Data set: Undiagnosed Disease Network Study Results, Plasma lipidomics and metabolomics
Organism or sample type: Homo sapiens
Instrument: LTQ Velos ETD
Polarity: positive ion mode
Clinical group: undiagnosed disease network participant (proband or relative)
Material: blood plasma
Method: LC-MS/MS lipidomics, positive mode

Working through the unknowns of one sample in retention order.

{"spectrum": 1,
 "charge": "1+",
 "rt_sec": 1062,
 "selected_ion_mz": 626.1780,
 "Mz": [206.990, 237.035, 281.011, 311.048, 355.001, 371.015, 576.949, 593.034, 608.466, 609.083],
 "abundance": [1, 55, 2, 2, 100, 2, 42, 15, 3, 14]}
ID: Reads as siloxane background ion. This scan alone may not settle the call.

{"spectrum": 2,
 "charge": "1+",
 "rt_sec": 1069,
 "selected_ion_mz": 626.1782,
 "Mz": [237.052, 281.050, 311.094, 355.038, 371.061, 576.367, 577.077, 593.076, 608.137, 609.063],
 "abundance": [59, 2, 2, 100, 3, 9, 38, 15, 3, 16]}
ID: Reads as siloxane background ion. This scan alone may not settle the call.

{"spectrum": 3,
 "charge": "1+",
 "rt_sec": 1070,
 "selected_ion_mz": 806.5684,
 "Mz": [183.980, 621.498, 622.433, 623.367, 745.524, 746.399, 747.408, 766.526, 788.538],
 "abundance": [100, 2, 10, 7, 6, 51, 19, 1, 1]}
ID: Ion C46H81NO8P+, likely [M+H]+ of C46H80NO8P; structure open. Class: Glycerophospholipids. This scan alone may not settle the call.

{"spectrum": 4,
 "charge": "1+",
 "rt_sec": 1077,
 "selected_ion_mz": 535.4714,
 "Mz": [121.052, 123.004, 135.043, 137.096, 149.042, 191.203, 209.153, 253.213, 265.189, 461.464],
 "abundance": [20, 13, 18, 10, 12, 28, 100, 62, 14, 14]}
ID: The ion is C34H63O4+. This scan alone may not settle the call.

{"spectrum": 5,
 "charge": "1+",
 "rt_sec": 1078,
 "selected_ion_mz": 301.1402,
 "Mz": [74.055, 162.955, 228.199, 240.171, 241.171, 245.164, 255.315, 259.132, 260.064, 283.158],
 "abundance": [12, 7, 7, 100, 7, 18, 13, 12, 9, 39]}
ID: Tentative composition C16H22NaO4+. This scan alone may not settle the call. Much of the strong signal is not assigned to this ion.

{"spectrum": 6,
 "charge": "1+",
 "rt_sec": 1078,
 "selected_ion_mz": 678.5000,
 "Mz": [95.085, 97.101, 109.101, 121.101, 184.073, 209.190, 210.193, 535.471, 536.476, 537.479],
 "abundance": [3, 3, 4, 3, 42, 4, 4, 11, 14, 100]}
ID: Tentative composition C36H71NO8P+. The selected precursor is its M+2 isotope peak.

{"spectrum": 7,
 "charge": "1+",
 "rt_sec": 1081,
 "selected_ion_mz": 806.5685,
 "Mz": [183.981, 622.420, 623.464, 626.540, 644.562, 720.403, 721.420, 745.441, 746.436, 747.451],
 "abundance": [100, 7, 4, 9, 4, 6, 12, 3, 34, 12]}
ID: Tentative composition C46H81NO8P+. This scan alone may not settle the call.

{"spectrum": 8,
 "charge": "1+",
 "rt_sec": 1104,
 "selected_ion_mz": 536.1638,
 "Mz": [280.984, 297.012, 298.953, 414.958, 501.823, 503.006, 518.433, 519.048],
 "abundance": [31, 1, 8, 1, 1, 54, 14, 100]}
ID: Reads as siloxane background ion. This scan alone may not settle the call.

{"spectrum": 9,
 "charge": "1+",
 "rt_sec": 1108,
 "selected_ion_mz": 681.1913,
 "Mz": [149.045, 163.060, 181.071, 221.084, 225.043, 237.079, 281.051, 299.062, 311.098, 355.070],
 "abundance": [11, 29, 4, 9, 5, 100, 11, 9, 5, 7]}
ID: Candidate ion formulas, none certain: C33H33N2O14+, score 0.10. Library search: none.

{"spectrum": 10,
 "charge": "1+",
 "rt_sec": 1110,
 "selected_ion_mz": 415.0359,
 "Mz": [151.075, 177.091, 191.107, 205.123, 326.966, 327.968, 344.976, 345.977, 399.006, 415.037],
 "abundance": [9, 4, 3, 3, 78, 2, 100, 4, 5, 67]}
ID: Reads as inorganic or metal-containing ion.

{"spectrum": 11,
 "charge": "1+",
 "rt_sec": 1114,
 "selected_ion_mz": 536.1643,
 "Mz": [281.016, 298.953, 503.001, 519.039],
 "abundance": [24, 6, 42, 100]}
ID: Reads as siloxane background ion. This scan alone may not settle the call.

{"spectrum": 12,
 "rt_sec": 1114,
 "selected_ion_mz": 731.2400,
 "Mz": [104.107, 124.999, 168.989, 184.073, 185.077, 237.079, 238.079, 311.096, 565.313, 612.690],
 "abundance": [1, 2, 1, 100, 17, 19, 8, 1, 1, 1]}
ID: Candidate ion formulas, none certain: C36H40N2NaO13+, score 0.13. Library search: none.

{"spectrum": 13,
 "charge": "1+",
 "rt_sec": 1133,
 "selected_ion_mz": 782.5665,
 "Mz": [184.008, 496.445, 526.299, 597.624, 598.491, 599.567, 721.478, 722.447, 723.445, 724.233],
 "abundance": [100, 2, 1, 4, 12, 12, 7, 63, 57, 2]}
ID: Tentative composition C44H81NO8P+. This scan alone may not settle the call.

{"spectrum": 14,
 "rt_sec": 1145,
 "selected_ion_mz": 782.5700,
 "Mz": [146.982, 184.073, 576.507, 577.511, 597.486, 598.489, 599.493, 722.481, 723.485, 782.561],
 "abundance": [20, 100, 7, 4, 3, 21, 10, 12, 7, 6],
 "ann": ["C2H5NaO4P+", "", "", "", "", "", "", "", "", "C42H82NNaO8P+ (precursor)"]}
ID: Tentative composition C42H82NNaO8P+.

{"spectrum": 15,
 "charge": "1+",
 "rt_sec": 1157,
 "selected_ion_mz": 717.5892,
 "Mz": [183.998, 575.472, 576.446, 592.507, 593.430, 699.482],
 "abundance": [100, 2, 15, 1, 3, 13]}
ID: Tentative composition C40H82N2O6P+. This scan alone may not settle the call. Much of the strong signal is not assigned to this ion.

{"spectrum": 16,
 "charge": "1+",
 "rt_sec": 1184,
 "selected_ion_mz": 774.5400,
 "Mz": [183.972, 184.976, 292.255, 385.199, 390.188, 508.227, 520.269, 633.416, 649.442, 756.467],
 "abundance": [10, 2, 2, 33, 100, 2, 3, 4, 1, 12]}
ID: The ion is C45H77NO7P+. This scan alone may not settle the call.

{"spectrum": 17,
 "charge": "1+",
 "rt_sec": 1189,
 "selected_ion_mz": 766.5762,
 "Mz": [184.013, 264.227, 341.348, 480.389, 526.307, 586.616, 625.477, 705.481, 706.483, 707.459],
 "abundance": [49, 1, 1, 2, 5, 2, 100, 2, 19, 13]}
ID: Tentative composition C44H81NO7P+. This scan alone may not settle the call. Much of the strong signal is not assigned to this ion.

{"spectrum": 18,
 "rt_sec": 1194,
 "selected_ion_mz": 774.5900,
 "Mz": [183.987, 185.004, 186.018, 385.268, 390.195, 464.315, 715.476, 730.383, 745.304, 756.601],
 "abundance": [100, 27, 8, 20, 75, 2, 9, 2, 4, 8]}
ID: Tentative composition C46H80NO8+. This scan alone may not settle the call.

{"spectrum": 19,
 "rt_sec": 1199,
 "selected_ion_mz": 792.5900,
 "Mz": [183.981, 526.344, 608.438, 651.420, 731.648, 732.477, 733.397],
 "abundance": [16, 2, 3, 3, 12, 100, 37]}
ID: Tentative composition C46H83NO7P+. This scan alone may not settle the call. Much of the strong signal is not assigned to this ion.

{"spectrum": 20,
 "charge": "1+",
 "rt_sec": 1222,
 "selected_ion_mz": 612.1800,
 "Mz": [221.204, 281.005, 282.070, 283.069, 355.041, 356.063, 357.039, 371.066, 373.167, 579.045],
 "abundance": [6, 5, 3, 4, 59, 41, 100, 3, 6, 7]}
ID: Reads as siloxane background ion. This scan alone may not settle the call.

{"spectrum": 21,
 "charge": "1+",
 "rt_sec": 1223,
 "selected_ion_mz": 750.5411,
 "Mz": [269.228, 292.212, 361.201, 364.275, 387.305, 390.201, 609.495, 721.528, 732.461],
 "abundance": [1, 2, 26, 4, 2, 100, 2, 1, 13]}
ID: Tentative composition C43H77NO7P+. This scan alone may not settle the call.

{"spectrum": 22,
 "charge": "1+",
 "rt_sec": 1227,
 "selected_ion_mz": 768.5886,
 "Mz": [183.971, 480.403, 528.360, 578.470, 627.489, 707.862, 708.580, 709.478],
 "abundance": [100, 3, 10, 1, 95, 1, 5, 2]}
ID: Tentative composition C44H83NO7P+. Much of the strong signal is not assigned to this ion.

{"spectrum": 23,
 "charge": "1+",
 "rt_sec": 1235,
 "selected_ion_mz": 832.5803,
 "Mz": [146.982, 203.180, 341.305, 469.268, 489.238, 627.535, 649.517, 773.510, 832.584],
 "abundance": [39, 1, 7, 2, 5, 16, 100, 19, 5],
 "ann": ["C2H5NaO4P+", "", "C21H41O3+", "", "C25H39NaO6P+", "", "", "C43H75NaO8P+ (C3H9N lost)", "C46H84NNaO8P+ (precursor)"]}
ID: Tentatively the lipid PC 38:4 (C46H84NO8P, [M+Na]+).

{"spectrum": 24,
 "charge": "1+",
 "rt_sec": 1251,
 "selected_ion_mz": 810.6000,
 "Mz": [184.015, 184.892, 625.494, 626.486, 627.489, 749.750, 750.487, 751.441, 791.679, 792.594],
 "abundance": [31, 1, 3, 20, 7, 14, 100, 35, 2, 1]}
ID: Tentative composition C46H85NO8P+. Much of the strong signal is not assigned to this ion.

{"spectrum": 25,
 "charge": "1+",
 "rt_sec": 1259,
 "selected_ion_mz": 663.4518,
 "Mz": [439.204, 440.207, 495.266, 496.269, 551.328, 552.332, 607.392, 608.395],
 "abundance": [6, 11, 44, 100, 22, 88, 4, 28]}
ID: Likely Tris(2,4-di-tert-butylphenyl)phosphate, CC(C)(C)c1ccc(OP(=O)(Oc2ccc(C(C)(C)C)cc2C(C)(C)C)Oc2ccc(C(C)(C)C)cc2C(C)(C)C)c(C(C)(C)C)c1 (C42H63O4P, [M+H]+).

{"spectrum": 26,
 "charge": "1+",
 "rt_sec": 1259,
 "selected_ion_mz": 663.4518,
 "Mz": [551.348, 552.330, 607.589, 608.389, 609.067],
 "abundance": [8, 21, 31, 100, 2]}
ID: The ion is C42H64O4P+. This scan alone may not settle the call. Much of the strong signal is not assigned to this ion.

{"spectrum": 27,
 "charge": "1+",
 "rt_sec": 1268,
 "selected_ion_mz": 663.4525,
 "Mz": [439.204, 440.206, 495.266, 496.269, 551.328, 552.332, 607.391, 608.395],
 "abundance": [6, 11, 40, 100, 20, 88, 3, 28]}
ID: Likely Tris(2,4-di-tert-butylphenyl)phosphate, CC(C)(C)c1ccc(OP(=O)(Oc2ccc(C(C)(C)C)cc2C(C)(C)C)Oc2ccc(C(C)(C)C)cc2C(C)(C)C)c(C(C)(C)C)c1 (C42H63O4P, [M+H]+).

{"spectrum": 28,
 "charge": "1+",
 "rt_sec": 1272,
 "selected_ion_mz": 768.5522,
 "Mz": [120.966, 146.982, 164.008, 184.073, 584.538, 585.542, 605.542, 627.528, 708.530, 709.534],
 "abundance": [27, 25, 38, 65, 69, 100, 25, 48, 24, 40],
 "ann": ["", "", "", "C5H15NO4P+", "C39H70NO2+", "", "", "", "C41H75NO6P+ (C2H4O2 lost)", ""]}
ID: Tentative composition C43H79NO8P+.

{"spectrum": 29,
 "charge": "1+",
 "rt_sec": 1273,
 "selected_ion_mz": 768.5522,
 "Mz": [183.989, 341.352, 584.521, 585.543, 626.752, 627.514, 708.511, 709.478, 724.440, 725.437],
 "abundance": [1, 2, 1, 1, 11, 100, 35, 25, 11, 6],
 "ann": ["", "", "", "", "", "", "C41H73O7P+•", "C40H70O8P+ (C3H9N lost)", "", ""]}
ID: Tentative composition C43H79NO8P+. This scan alone may not settle the call.

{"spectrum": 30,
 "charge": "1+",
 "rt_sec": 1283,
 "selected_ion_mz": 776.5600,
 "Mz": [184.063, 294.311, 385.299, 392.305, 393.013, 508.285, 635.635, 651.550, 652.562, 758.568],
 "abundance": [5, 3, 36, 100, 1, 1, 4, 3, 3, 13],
 "ann": ["", "", "C25H39NO2+•", "", "", "", "", "", "", ""]}
ID: The ion is C45H79NO7P+. This scan alone may not settle the call.

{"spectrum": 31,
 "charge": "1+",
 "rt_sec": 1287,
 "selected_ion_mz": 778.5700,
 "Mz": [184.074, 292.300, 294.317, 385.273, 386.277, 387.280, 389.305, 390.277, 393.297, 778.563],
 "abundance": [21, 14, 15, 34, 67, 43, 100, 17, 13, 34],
 "ann": ["C5H15NO4P+", "C20H38N+", "C20H40N+", "", "", "", "C25H41O3+", "C20H41NO4P+", "", ""]}
ID: Tentative composition C45H81NO7P+. This scan alone may not settle the call.

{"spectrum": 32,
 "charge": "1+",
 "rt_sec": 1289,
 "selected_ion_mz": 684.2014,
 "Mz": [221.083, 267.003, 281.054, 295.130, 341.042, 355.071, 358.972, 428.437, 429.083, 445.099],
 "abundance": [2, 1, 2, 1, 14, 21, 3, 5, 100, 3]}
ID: Reads as siloxane background ion. This scan alone may not settle the call.

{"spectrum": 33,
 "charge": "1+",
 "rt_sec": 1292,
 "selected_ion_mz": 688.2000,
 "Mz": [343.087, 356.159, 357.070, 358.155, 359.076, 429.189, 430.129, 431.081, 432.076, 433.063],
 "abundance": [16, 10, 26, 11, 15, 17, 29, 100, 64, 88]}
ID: Candidate ion formulas, none certain: C34H35NNaO13+, score 0.10. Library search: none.

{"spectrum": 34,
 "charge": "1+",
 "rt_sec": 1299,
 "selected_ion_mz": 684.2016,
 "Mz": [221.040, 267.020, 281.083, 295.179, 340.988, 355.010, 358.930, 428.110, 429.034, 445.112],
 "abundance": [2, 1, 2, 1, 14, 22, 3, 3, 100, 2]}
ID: Reads as siloxane background ion. This scan alone may not settle the call.
